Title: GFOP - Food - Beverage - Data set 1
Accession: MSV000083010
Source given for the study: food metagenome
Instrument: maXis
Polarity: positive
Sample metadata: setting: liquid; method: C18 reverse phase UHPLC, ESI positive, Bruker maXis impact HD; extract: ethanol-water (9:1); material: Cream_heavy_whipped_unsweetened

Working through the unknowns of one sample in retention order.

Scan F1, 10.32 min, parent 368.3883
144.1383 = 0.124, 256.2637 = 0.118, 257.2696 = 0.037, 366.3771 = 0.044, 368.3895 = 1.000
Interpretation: [M+H]+ of C24H49NO; a weak lead is N-octylhexadecanamide, CCCCCCCCCCCCCCCC(=O)NCCCCCCCC or something close to it. Class: Fatty Acyls.
Chance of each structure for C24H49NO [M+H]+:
- N-octylhexadecanamide, CCCCCCCCCCCCCCCC(=O)NCCCCCCCC, p=0.52
- N-hexadecyloctanamide, CCCCCCCCCCCCCCCCNC(=O)CCCCCCC, p=0.11
- 14-methyl-N-octylpentadecanamide, CCCCCCCCNC(=O)CCCCCCCCCCCCC(C)C, p=0.07
- N-dodecyldodecanamide, CCCCCCCCCCCCNC(=O)CCCCCCCCCCC, p=0.04
- none of these, p=0.26

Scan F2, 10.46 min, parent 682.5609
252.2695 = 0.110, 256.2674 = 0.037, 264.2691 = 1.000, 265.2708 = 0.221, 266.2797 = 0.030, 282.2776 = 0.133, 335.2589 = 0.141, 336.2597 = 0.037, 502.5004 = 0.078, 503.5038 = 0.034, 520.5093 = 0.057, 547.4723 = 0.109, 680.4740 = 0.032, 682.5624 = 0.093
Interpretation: A weak lead: HexCer 34:1;O2, C40H77NO8, [M+H-H2O]+. Another ion of the same compound would help confirm this.

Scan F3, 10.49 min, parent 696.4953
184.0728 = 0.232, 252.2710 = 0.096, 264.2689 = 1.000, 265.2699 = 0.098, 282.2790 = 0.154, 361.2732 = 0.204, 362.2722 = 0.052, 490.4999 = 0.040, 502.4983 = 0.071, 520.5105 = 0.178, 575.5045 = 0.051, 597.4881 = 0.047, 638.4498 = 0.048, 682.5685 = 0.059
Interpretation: Best ion formula, uncertain: C39H71NO7P+. Class: Glycerophospholipids.

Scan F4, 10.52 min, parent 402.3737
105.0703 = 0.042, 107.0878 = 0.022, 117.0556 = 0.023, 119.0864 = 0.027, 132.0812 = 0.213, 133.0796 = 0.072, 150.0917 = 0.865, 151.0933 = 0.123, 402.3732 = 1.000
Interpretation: Ion C27H48NO+, likely [M+H]+ of C27H47NO; structure open.
Chance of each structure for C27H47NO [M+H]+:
- N-octadecyl-3-phenylpropanamide, CCCCCCCCCCCCCCCCCCNC(=O)CCc1ccccc1, p=0.18
- CCCCCCCCCCCCCCCCCCNC(=O)c1ccc(CC)cc1 (in silico), p=0.11
- none of these, p=0.71

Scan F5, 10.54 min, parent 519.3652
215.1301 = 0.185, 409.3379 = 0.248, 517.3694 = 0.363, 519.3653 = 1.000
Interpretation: Ion formula C29H52NaO6+; adduct and structure open. A better scan would help confirm this.

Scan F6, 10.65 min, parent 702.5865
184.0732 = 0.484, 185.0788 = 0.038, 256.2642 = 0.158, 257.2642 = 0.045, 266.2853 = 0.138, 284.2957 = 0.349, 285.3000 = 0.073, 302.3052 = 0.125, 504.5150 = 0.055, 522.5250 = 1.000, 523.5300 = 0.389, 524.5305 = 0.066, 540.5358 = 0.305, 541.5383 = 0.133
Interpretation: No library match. No confident formula. Precursor loses C6H10O5 to 540.5358, C6H12O6 to 522.5250.

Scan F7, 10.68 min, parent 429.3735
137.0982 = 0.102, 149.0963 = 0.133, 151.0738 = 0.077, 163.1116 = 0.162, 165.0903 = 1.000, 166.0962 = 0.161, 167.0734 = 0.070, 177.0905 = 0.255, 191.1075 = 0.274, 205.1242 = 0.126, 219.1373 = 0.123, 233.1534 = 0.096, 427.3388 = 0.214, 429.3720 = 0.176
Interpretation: Ion formula C29H49O2+; adduct and structure open. A better scan would help confirm this.

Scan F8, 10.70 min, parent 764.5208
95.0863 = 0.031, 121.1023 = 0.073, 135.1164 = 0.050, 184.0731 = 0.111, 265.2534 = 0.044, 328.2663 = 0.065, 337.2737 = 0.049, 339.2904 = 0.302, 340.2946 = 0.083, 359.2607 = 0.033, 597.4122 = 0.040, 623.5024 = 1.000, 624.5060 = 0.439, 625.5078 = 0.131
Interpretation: Ion formula C43H75NO8P+; adduct and structure open.

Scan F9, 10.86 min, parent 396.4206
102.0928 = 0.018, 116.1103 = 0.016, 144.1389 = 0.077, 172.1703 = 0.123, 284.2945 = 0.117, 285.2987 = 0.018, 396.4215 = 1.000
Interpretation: [M+H]+ of C26H53NO; a weak lead is N-octyloctadecanamide, CCCCCCCCCCCCCCCCCC(=O)NCCCCCCCC or something close to it. Class: Fatty Acyls.
Chance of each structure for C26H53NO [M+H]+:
- N-octyloctadecanamide, CCCCCCCCCCCCCCCCCC(=O)NCCCCCCCC, p=0.12
- N-hexadecyldecanamide, CCCCCCCCCCCCCCCCNC(=O)CCCCCCCCC, p=0.12
- 16-methyl-N-octylheptadecanamide, CCCCCCCCNC(=O)CCCCCCCCCCCCCCC(C)C, p=0.07
- N,N-dioctyldecanamide, CCCCCCCCCC(=O)N(CCCCCCCC)CCCCCCCC, p=0.04
- none of these, p=0.65

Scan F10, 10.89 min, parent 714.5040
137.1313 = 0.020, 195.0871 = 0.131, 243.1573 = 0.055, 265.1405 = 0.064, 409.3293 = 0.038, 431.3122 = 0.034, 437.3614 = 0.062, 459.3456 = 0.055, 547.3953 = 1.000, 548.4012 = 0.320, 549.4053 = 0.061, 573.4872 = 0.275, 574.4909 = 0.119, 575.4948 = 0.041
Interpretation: Best ion formula, uncertain: C39H73NO8P+. A better scan would help confirm this.

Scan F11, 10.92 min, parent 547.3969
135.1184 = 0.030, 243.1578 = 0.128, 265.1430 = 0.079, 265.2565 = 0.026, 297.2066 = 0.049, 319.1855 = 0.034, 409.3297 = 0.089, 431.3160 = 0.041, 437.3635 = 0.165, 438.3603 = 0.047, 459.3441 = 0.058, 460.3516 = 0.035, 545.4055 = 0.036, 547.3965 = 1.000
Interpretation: Best ion formula, uncertain: C31H56NaO6+.

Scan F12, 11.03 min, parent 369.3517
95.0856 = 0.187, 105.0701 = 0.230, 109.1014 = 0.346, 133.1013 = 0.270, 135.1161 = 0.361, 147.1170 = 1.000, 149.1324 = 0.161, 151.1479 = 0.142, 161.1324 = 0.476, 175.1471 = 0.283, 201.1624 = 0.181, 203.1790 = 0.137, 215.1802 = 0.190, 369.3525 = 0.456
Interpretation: [M+H-H2O]+ of C27H46O; best candidate, uncertain: Cholesterol, CC(C)CCCC(C)C1CCC2C3CC=C4CC(O)CCC4(C)C3CCC12C. Class: Steroids and steroid derivatives.
Chance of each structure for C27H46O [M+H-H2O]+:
- Cholesterol, CC(C)CCCC(C)C1CCC2C3CC=C4CC(O)CCC4(C)C3CCC12C, p=0.59
- none of these, p=0.41

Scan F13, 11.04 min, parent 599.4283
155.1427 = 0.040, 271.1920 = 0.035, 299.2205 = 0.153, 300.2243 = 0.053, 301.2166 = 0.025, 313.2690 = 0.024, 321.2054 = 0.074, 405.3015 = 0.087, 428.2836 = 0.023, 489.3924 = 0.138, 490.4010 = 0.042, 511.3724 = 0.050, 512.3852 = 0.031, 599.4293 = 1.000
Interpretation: Best ion formula, uncertain: C35H60NaO6+.

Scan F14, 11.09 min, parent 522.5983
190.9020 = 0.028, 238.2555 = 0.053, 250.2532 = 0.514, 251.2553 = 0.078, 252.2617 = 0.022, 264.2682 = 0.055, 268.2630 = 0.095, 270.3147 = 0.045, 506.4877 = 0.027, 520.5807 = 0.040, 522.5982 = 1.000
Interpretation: Ion formula C36H76N+; adduct and structure open.

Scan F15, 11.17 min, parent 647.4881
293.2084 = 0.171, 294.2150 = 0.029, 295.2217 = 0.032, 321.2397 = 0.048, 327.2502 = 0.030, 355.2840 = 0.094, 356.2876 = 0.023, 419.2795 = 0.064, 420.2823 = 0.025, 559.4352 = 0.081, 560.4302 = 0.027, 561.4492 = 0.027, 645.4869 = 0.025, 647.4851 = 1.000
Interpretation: Best ion formula, uncertain: C37H68NaO7+.
